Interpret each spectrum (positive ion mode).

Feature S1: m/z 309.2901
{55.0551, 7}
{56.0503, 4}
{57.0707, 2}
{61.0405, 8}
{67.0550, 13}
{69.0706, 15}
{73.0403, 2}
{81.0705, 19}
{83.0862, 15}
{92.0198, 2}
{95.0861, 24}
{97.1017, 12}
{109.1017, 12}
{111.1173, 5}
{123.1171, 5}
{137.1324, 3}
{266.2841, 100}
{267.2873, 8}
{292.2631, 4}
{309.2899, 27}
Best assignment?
Ion formula C19H37N2O+; adduct and structure open. Likely class: Carboximidic acids and derivatives. Confidence 0.95. Observed at 336 s.
Assigned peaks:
m/z 309.2899 precursor
m/z 123.1171 C9H15+
m/z 111.1173 C8H15+
m/z 109.1017 C8H13+
m/z 97.1017 C7H13+
m/z 95.0861 C7H11+
m/z 83.0862 C6H11+
m/z 81.0705 C6H9+
m/z 69.0706 C5H9+
m/z 67.0550 C5H7+
m/z 56.0503 C3H6N+
m/z 55.0551 C4H7+

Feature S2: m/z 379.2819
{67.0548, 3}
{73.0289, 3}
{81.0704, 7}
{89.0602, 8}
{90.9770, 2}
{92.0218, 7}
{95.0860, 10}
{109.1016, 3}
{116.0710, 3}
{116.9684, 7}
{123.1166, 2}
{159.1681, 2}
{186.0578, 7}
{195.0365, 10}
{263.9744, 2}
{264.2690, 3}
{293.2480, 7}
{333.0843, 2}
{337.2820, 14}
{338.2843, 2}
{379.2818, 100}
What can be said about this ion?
Ion formula C21H40NaO4+; adduct and structure open. This ion alone may not settle the call. Observed at 333 s.

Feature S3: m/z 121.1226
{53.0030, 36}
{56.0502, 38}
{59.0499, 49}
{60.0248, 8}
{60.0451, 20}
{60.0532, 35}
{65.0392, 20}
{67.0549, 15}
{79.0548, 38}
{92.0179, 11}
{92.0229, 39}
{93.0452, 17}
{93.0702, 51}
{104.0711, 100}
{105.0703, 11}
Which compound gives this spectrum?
Formula: undetermined. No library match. Observed at 342 s.

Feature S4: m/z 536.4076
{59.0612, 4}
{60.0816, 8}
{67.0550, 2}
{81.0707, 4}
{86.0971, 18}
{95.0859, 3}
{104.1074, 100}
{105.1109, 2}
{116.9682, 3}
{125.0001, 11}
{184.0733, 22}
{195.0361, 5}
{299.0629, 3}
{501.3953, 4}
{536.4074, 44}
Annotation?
Probably LPC O-20:1, C28H58NO6P, as [M+H]+. Confidence 0.85. Observed at 344 s.
Assigned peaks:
m/z 536.4074 precursor
m/z 184.0733 C5H15NO4P+
m/z 125.0001 C2H6O4P+
m/z 104.1074 C5H14NO+
m/z 86.0971 C5H12N+
m/z 81.0707 C6H9+
m/z 60.0816 C3H10N+

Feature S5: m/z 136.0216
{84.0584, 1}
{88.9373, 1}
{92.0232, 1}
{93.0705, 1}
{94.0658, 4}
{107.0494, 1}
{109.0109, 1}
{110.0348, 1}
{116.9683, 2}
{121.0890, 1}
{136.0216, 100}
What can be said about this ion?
Precursor loses HCN to 109.0109. Formula: undetermined. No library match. Observed at 336 s.

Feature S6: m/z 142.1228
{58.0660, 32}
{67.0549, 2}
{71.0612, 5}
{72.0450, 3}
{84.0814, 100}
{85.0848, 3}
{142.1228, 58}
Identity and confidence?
Likely formula C8H15NO ([M+H]+, ion C8H16NO+). Confidence 0.72. Observed at 335 s.
Assigned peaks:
m/z 142.1228 precursor
m/z 84.0814 C5H10N+
m/z 58.0660 C3H8N+

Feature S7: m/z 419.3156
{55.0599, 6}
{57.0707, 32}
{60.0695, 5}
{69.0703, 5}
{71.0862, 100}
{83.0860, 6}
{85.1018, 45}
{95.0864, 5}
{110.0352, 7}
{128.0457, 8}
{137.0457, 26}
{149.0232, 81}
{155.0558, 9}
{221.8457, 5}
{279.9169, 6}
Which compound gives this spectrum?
Likely formula C26H42O4 ([M+H]+, ion C26H43O4+). Likely class: Benzene and substituted derivatives. Confidence 0.95. Observed at 334 s.
Assigned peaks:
m/z 149.0232 C8H5O3+
m/z 95.0864 C7H11+
m/z 85.1018 C6H13+
m/z 83.0860 C6H11+
m/z 71.0862 C5H11+
m/z 69.0703 C5H9+
m/z 57.0707 C4H9+
Ranked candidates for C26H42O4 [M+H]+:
Diisononyl phthalate, CC(C)CCCCCCOC(=O)c1ccccc1C(=O)OCCCCCCC(C)C, p=0.30
Bis(3,5,5-trimethylhexyl) phthalate, CC(CCOC(=O)c1ccccc1C(=O)OCCC(C)CC(C)(C)C)CC(C)(C)C, p=0.05
bis(2,4-dimethylheptyl) benzene-1,2-dicarboxylate, CCCC(C)CC(C)COC(=O)c1ccccc1C(=O)OCC(C)CC(C)CCC, p=0.03
something else, p=0.62

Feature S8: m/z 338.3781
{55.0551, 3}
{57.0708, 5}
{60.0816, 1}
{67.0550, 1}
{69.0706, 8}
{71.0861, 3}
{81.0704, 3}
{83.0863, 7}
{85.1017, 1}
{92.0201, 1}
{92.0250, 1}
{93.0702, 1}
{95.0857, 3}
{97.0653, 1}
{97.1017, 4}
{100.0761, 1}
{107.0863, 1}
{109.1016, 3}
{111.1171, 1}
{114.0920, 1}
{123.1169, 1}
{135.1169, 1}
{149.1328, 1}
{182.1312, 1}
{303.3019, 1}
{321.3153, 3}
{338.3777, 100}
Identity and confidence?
Likely formula C23H47N ([M+H]+, ion C23H48N+). Confidence 0.82. Observed at 334 s.
Assigned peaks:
m/z 338.3777 precursor
m/z 123.1169 C9H15+
m/z 111.1171 C8H15+
m/z 109.1016 C8H13+
m/z 97.1017 C7H13+
m/z 95.0857 C7H11+
m/z 85.1017 C6H13+
m/z 83.0863 C6H11+
m/z 81.0704 C6H9+
m/z 71.0861 C5H11+
m/z 69.0706 C5H9+
m/z 67.0550 C5H7+
m/z 60.0816 C3H10N+
m/z 57.0708 C4H9+
m/z 55.0551 C4H7+
Ranked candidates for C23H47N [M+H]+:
tricos-14-en-1-amine, CCCCCCCCC=CCCCCCCCCCCCCCN, p=0.30
2-heptadecyl-6-methylpiperidine, CCCCCCCCCCCCCCCCCC1CCCC(C)N1, p=0.04
something else, p=0.66

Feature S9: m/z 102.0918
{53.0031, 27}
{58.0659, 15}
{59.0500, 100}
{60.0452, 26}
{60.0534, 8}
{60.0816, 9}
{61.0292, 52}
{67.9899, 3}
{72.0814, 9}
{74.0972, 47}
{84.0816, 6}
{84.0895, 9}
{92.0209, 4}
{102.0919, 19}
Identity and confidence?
Ion formula probably C5H12NO+. Confidence 0.90. Observed at 339 s.
Assigned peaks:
m/z 102.0919 precursor
m/z 84.0816 C5H10N+
m/z 74.0972 C4H12N+
m/z 72.0814 C4H10N+
m/z 60.0816 C3H10N+
m/z 60.0452 C2H6NO+
m/z 59.0500 C3H7O+
m/z 58.0659 C3H8N+

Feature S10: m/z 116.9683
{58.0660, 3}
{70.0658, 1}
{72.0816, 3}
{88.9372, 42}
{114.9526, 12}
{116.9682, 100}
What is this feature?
Likely inorganic or metal-containing ion. Confidence 0.80. Observed at 334 s.

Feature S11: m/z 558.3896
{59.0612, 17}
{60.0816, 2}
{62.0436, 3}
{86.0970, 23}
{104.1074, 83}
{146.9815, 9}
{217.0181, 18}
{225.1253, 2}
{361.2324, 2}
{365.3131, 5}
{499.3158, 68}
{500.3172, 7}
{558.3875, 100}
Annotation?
Fragments with one fitting formula: 104.1074 C5H14NO+, 86.0970 C5H12N+. Formula: undetermined. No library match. Observed at 344 s.

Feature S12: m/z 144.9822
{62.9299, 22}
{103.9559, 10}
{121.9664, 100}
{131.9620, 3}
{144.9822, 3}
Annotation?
Likely inorganic or metal-containing ion. Confidence 0.80. Observed at 335 s.

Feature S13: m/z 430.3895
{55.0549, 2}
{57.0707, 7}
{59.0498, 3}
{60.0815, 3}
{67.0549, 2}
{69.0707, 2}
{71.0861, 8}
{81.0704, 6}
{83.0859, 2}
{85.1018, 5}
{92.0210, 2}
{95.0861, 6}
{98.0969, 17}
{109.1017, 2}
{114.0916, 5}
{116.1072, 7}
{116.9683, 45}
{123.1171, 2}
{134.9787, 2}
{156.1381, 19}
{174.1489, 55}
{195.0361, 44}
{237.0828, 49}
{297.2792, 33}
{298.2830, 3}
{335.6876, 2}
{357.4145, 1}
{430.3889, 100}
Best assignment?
Likely formula C25H51NO4 ([M+H]+, ion C25H52NO4+). Confidence 0.81. Observed at 333 s.
Assigned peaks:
m/z 430.3889 precursor
m/z 297.2792 C19H37O2+
m/z 174.1489 C9H20NO2+
m/z 156.1381 C9H18NO+
m/z 116.1072 C6H14NO+
m/z 114.0916 C6H12NO+
m/z 109.1017 C8H13+
m/z 98.0969 C6H12N+
m/z 95.0861 C7H11+
m/z 85.1018 C6H13+
m/z 83.0859 C6H11+
m/z 81.0704 C6H9+
m/z 71.0861 C5H11+
m/z 60.0815 C3H10N+
m/z 59.0498 C3H7O+
m/z 57.0707 C4H9+
Ranked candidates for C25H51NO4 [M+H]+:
CCCCCCCCCCCCCCCC(=O)OC(C)CN(CC(C)O)CC(C)O (in silico), p=0.17
something else, p=0.83

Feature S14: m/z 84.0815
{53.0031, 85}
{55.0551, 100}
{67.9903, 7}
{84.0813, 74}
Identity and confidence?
Ion formula probably C5H10N+. Confidence 0.85. Observed at 334 s.
Assigned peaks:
m/z 84.0813 precursor
m/z 55.0551 C4H7+

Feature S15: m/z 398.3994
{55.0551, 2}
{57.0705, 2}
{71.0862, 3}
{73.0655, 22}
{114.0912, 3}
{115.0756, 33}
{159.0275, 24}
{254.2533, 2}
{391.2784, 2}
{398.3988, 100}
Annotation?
Fragments with one fitting formula: 115.0756 C6H11O2+, 73.0655 C4H9O+, 71.0862 C5H11+, 57.0705 C4H9+. Formula: undetermined. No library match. Observed at 333 s.

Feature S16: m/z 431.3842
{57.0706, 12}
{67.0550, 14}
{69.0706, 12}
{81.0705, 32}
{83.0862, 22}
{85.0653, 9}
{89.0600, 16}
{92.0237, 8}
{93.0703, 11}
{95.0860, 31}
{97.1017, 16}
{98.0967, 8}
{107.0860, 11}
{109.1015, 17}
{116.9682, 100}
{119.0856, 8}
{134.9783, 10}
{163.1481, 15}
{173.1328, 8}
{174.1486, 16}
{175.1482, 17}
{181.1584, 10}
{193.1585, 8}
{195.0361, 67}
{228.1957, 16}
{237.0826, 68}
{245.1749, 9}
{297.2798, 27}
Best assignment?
Fragments with one fitting formula: 173.1328 C13H17+, 119.0856 C9H11+, 109.1015 C8H13+, 107.0860 C8H11+, 98.0967 C6H12N+, 97.1017 C7H13+, 95.0860 C7H11+, 93.0703 C7H9+, 89.0600 C4H9O2+, 85.0653 C5H9O+, 83.0862 C6H11+, 81.0705 C6H9+, 69.0706 C5H9+, 67.0550 C5H7+. Formula: undetermined. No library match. Observed at 340 s.

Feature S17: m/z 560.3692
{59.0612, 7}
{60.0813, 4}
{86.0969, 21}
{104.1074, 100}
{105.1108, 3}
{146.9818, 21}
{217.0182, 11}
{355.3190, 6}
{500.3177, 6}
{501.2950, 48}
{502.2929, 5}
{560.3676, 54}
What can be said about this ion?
Probably LPC 19:0, C27H56NO7P, as [M+Na]+. Confidence 0.89. Observed at 342 s.
Assigned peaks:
m/z 560.3676 precursor
m/z 502.2929 C23H46NNaO7P+
m/z 146.9818 C2H5NaO4P+
m/z 104.1074 C5H14NO+
m/z 86.0969 C5H12N+

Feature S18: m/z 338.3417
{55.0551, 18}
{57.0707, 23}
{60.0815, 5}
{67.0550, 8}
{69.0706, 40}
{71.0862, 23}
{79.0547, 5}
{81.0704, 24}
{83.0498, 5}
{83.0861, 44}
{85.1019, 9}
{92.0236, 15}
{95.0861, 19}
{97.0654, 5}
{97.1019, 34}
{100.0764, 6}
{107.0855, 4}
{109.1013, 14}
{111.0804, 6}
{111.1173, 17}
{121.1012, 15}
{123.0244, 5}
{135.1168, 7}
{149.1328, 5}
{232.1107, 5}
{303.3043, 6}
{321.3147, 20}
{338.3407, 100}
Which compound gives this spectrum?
Candidate ion formulas, none certain: C22H44NO+, score 0.91. Top candidate: [M+H]+ of C22H43NO. Under C22H44NO+: main product ions: 149.1328 C11H17+, 135.1168 C10H15+, 121.1012 C9H13+, 111.1173 C8H15+, 111.0804 C7H11O+, 109.1013 C8H13+, 107.0855 C8H11+, 100.0764 C5H10NO+, 97.1019 C7H13+, 97.0654 C6H9O+, 95.0861 C7H11+, 85.1019 C6H13+, 83.0861 C6H11+, 83.0498 C5H7O+, 81.0704 C6H9+, 79.0547 C6H7+, 71.0862 C5H11+, 69.0706 C5H9+, 67.0550 C5H7+, 60.0815 C3H10N+, 57.0707 C4H9+, 55.0551 C4H7+. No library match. Observed at 338 s.

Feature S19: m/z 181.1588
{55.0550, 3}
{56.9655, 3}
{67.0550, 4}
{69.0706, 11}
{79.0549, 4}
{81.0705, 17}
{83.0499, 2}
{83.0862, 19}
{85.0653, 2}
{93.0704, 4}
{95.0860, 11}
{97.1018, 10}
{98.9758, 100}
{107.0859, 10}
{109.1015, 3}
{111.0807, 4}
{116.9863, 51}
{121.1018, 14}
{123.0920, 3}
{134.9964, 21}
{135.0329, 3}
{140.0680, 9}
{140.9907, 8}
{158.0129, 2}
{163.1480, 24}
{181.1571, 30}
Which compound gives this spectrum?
Ion formula C12H21O+; adduct and structure open. Much of the strong signal is not assigned to this ion. Observed at 344 s.

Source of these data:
Sample origin: Homo sapiens
MS platform: Q-Exactive MS
Study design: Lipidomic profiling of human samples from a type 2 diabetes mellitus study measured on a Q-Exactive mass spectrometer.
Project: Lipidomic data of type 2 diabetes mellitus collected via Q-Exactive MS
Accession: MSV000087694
